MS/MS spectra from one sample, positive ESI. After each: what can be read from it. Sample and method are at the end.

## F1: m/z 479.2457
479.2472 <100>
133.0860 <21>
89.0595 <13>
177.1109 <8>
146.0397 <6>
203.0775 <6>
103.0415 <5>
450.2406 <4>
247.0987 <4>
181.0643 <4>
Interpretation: Fragments with one fitting formula: 89.0595 C4H9O2+. Retention time: 3.9 min.

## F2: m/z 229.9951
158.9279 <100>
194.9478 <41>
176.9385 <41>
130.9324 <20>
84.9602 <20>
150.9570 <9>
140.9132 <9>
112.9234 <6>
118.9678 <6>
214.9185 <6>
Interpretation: Reads as inorganic or metal-containing ion. (p = 0.80). Retention time: 0.2 min.

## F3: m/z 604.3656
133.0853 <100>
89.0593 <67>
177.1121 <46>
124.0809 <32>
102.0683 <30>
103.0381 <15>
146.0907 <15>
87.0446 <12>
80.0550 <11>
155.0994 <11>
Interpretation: Fragments with one fitting formula: 103.0381 C4H7O3+, 89.0593 C4H9O2+, 87.0446 C4H7O2+. Retention time: 4.1 min.

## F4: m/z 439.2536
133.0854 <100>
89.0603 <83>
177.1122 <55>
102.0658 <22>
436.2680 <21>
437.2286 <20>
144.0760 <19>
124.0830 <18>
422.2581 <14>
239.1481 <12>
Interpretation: Fragments with one fitting formula: 89.0603 C4H9O2+. Retention time: 3.8 min.

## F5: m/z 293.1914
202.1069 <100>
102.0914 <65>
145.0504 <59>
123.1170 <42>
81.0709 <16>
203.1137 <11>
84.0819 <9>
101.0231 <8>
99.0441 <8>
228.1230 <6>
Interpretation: Fragments with one fitting formula: 123.1170 C9H15+, 81.0709 C6H9+. Retention time: 2.7 min.

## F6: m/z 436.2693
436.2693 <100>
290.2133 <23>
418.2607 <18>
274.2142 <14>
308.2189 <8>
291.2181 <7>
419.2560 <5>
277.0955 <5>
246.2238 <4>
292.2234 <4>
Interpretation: Composition C24H38NO6+; not identified further. (p = 0.99). Retention time: 4.4 min.
Peaks:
- 274.2142 = C18H28NO+ (C6H10O5 lost)
- 277.0955 = C14H15NO5+•
- 418.2607 = C24H36NO5+ (H2O lost)
- 436.2693 = precursor

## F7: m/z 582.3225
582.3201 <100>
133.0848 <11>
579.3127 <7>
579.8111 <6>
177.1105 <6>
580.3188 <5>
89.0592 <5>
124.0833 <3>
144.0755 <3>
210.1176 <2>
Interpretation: Fragments with one fitting formula: 144.0755 C5H10N3O2+, 89.0592 C4H9O2+. Retention time: 4.1 min.

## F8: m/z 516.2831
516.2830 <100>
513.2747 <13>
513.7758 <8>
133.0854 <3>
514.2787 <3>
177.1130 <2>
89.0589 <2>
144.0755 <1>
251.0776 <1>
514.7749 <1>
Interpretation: Fragments with one fitting formula: 144.0755 C5H10N3O2+, 89.0589 C4H9O2+. Retention time: 3.9 min.

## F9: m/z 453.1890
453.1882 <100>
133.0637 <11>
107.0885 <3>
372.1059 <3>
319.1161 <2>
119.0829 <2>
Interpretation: C24H30NaO7+; most likely C24H30O7 as [M+Na]+. No structure assigned. Class: Benzene and substituted derivatives. This ion alone may not settle the call. (p = 0.78). Retention time: 5.5 min.
Peaks:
- 133.0637 = C9H9O+
- 453.1882 = precursor

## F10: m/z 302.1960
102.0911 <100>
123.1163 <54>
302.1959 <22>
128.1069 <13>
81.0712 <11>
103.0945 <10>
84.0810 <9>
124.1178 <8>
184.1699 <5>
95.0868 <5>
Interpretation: Tentatively CC1(C)CC(OC(=O)CCC(=O)O)CC(C)(C)N1CCO (C15H27NO5, [M+H]+). (p = 0.66). Retention time: 0.9 min.
Candidates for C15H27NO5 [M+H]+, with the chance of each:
- 0.66 CC1(C)CC(OC(=O)CCC(=O)O)CC(C)(C)N1CCO
- 0.05 CC1(C)CC(O)CC(C)(C)N1CCOC(=O)CCC(=O)O
- 0.04 CCON1C(C)(C)CC(OC(=O)CCC(=O)O)CC1(C)C
- 0.03 CC(O)N1C(C)(C)CC(OC(=O)CCC(=O)O)CC1(C)C
- 0.22 not listed
Peaks:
- 84.0810 = C5H10N+
- 102.0911 = C5H12NO+
- 123.1163 = C9H15+ (C6H13NO5 lost)
- 128.1069 = C7H14NO+ (C8H14O4 lost)
- 184.1699 = C11H22NO+ (C4H6O4 lost)
- 302.1959 = precursor

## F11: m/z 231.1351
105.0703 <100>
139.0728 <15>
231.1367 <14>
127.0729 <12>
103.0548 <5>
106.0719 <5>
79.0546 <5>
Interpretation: Tentatively 2-N-[(2-methylphenyl)methyl]-1,3,5-triazine-2,4,6-triamine, Cc1ccccc1CNc1nc(N)nc(N)n1 (C11H14N6, [M+H]+). Class: Benzene and substituted derivatives. (p = 0.51). Retention time: 3.1 min.
Candidates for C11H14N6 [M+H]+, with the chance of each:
- 0.51 2-N-[(2-methylphenyl)methyl]-1,3,5-triazine-2,4,6-triamine, Cc1ccccc1CNc1nc(N)nc(N)n1
- 0.04 2-N-[(4-methylphenyl)methyl]-1,3,5-triazine-2,4,6-triamine, Cc1ccc(CNc2nc(N)nc(N)n2)cc1
- 0.45 not listed
Peaks:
- 79.0546 = C6H7+ (C5H8N6 lost)
- 231.1367 = precursor

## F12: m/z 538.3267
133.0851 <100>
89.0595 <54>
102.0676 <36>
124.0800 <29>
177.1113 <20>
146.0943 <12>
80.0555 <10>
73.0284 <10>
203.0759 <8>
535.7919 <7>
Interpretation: Fragments with one fitting formula: 89.0595 C4H9O2+, 73.0284 C3H5O2+. Retention time: 4.0 min.

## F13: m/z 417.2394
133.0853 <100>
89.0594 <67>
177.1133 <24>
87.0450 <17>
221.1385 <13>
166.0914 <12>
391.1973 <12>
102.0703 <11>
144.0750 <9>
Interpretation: Reads as magnesium adduct ion (MgC13H37N4O9+). (p = 0.59). Retention time: 3.7 min.

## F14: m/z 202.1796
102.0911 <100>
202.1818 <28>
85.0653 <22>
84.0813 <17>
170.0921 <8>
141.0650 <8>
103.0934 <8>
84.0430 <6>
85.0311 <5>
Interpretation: Likely 4-Hydroxy-1-(2-hydroxyethyl)-2,2,6,6-tetramethylpiperidine, CC1(C)CC(O)CC(C)(C)N1CCO (C11H23NO2, [M+H]+). Class: Piperidines. (p = 0.77). Retention time: 0.3 min.
Candidates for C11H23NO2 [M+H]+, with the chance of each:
- 0.77 4-Hydroxy-1-(2-hydroxyethyl)-2,2,6,6-tetramethylpiperidine, CC1(C)CC(O)CC(C)(C)N1CCO
- 0.03 1-hydroxy-2,2,6-trimethyl-6-propylpiperidin-4-ol, CCCC1(C)CC(O)CC(C)(C)N1O
- 0.20 not listed
Peaks:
- 84.0430 = C4H6NO+ (C7H18O lost)
- 84.0813 = C5H10N+ tetrahydropyridinium (piperidine type)
- 85.0653 = C5H9O+ (C6H15NO lost)
- 102.0911 = C5H12NO+ (C6H12O lost)
- 202.1818 = precursor

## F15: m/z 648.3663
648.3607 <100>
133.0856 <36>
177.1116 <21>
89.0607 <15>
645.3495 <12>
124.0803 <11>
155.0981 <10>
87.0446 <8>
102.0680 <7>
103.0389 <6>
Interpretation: Fragments with one fitting formula: 103.0389 C4H7O3+, 89.0607 C4H9O2+, 87.0446 C4H7O2+. Retention time: 4.2 min.

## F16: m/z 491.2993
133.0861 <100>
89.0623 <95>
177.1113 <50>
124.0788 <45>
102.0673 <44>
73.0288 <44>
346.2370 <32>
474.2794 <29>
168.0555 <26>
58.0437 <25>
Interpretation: Fragments with one fitting formula: 73.0288 C3H5O2+. Retention time: 4.3 min.

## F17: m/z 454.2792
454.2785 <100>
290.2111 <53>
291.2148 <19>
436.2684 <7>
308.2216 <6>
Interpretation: C24H40NO7+; most likely C24H39NO7 as [M+H]+. No structure assigned. (p = 0.87). Retention time: 4.0 min.
Peaks:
- 290.2111 = C18H28NO2+ (C6H12O5 lost)
- 308.2216 = C18H30NO3+ (C6H10O4 lost)
- 436.2684 = C24H38NO6+ (H2O lost)
- 454.2785 = precursor

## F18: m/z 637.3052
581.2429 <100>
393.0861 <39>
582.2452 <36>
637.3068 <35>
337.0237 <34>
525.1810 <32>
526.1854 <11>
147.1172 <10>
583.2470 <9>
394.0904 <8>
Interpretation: Best ion formula, uncertain: C33H51O8P2+. (p = 0.58). Retention time: 8.3 min.
Candidates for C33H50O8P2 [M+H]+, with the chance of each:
- 0.47 CC(C)(C)c1ccc(OP2(=O)OCC3(CO2)COP(=O)(Oc2ccc(C(C)(C)C)cc2C(C)(C)C)OC3)c(C(C)(C)C)c1
- 0.53 not listed
Peaks:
- 147.1172 = C11H15+
- 393.0861 = C15H23O8P2+
- 525.1810 = C25H35O8P2+ (C8H16 lost)
- 581.2429 = C29H43O8P2+ (C4H8 lost)
- 637.3068 = precursor

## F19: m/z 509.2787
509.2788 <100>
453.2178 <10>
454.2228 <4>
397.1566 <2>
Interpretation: C29H43NaO4P+; most likely C29H43O4P as [M+Na]+. No structure assigned. Class: Organic phosphoric acids and derivatives. This ion alone may not settle the call. (p = 0.88). Retention time: 7.7 min.
Peaks:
- 453.2178 = C25H35NaO4P+ (C4H8 lost)
- 509.2788 = precursor

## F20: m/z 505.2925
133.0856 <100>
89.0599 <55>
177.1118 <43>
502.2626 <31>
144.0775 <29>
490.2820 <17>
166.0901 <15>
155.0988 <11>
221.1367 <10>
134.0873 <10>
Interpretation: Fragments with one fitting formula: 89.0599 C4H9O2+. Retention time: 3.9 min.

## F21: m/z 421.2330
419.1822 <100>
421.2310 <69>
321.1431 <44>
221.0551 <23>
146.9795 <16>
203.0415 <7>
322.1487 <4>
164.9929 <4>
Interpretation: Composition C18H39NaO7P+; not identified further. This ion alone may not settle the call. Retention time: 6.8 min.

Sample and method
Mass spectrometer: impact
Method: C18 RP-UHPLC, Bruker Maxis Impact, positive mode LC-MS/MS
Run type: blank
